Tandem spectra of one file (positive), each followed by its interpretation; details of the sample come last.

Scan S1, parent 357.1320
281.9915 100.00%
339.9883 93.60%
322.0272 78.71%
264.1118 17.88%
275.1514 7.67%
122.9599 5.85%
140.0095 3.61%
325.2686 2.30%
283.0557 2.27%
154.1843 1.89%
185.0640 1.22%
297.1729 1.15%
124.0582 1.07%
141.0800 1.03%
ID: Best ion formula, uncertain: C12H25N2O8S+. This scan alone may not settle the call. Some main peaks are unassigned, so the spectrum may be mixed. Retention time: 169 s.

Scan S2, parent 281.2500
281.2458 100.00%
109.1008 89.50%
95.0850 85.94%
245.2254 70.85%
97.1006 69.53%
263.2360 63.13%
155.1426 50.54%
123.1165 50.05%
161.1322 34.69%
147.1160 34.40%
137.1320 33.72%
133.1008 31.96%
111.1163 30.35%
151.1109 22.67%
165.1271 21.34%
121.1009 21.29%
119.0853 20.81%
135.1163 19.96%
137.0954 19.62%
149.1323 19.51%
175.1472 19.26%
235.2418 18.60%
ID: Unassigned. Retention time: 528 s.

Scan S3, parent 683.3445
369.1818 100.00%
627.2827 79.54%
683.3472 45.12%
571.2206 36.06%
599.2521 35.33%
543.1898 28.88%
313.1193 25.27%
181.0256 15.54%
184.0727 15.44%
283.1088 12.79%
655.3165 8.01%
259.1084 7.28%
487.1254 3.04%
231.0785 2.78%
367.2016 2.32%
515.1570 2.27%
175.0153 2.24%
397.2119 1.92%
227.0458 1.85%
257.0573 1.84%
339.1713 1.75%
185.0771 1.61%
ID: Precursor loses C4H8 to 627.2827. Ranked ion formulas (unconfirmed): C35H57O9P2+ (100% of fragment height). Retention time: 558 s.

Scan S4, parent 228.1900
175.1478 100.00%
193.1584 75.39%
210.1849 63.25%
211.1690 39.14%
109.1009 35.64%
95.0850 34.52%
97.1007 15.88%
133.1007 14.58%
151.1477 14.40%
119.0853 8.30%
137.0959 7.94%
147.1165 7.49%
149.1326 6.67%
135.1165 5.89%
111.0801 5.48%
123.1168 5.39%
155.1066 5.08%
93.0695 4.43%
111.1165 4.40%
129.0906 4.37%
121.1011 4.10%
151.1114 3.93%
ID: Not annotated. Retention time: 611 s.

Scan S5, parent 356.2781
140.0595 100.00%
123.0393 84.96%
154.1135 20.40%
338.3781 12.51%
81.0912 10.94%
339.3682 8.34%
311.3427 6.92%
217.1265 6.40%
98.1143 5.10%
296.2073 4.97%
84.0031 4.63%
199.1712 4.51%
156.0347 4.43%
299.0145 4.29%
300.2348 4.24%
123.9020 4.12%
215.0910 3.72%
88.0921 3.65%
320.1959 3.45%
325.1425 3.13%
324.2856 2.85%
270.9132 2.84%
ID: Best ion formula, uncertain: C20H38NO4+. Some main peaks are unassigned, so the spectrum may be mixed. Retention time: 643 s.

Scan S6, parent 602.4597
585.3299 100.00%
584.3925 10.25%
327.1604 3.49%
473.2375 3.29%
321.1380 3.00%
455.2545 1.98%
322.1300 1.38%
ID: Best ion formula, uncertain: C33H64NO8+. This scan alone may not settle the call. Some main peaks are unassigned, so the spectrum may be mixed. Retention time: 708 s.

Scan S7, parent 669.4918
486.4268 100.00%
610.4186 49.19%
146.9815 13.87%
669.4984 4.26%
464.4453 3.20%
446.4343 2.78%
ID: Tentatively the lipid SM 30:1;O2 (C35H71N2O6P, [M+Na]+). Retention time: 797 s.
Peak assignments: 146.9815 C2H5NaO4P+; 486.4268 C30H57NNaO2+; 610.4186 C32H62NNaO6P+ (C3H9N lost); 669.4984 C35H71N2NaO6P+ (precursor)

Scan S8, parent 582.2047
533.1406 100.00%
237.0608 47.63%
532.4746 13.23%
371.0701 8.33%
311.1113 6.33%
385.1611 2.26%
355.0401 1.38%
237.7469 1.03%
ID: Ranked ion formulas (unconfirmed): C25H38NNaO11P+ (84% of fragment height). Retention time: 852 s.

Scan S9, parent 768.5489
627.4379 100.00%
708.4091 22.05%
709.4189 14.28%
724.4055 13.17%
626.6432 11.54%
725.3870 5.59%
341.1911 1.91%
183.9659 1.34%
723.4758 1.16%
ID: Best ion formula, uncertain: C43H79NO8P+. Likely class: Glycerophospholipids. This scan alone may not settle the call. Retention time: 1258 s.
Peak assignments: 627.4379 C35H64O7P+

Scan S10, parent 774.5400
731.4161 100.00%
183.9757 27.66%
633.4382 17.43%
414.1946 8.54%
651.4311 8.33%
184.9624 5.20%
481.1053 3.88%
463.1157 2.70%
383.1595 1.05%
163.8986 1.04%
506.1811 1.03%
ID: Best ion formula, uncertain: C43H78NNaO7P+. This scan alone may not settle the call. Some main peaks are unassigned, so the spectrum may be mixed. Retention time: 1297 s.

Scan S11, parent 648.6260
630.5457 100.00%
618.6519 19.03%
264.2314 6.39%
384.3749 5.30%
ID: Composition C42H82NO3+; not identified further. This scan alone may not settle the call. Retention time: 1489 s.

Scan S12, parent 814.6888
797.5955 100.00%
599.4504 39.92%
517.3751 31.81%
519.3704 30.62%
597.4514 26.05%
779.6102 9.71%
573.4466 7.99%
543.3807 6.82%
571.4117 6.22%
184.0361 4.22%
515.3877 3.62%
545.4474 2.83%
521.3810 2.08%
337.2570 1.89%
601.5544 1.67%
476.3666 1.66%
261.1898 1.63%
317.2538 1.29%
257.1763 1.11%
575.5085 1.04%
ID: Best ion formula, uncertain: C51H92NO6+. This scan alone may not settle the call. Some main peaks are unassigned, so the spectrum may be mixed. Retention time: 1530 s.

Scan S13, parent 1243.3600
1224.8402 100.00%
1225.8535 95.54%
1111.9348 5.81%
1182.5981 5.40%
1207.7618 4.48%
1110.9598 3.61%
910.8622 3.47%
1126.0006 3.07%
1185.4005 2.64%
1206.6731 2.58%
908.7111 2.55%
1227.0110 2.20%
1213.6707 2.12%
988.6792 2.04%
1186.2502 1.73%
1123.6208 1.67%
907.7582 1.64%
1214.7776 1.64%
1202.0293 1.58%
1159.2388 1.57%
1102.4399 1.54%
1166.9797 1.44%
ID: Best ion formula, uncertain: C56H68NaO30+. Retention time: 1550 s.

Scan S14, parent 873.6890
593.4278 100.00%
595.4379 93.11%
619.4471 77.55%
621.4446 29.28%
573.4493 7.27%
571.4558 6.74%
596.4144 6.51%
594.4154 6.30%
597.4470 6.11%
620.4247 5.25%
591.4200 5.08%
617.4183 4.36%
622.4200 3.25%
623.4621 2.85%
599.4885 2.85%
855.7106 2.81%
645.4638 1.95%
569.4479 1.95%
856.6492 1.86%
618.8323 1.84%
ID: Best ion formula, uncertain: C55H94NaO6+. This scan alone may not settle the call. Retention time: 1571 s.

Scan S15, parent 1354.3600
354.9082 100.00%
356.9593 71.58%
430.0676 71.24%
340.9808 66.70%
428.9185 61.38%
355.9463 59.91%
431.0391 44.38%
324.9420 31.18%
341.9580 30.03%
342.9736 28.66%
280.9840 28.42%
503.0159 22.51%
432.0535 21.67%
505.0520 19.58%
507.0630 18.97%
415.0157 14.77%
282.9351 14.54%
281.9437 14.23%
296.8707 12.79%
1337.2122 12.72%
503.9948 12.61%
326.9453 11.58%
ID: Reads as siloxane background ion. This scan alone may not settle the call. Retention time: 1578 s.

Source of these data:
Organism: Homo sapiens
Mass spectrometer: LTQ Velos ETD
Study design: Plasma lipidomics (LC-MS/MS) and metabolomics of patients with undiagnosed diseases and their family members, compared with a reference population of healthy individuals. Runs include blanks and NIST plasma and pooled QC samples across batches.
Method: LC-MS/MS lipidomics, positive mode
Clinical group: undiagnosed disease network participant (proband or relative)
Material: blood plasma
Dataset: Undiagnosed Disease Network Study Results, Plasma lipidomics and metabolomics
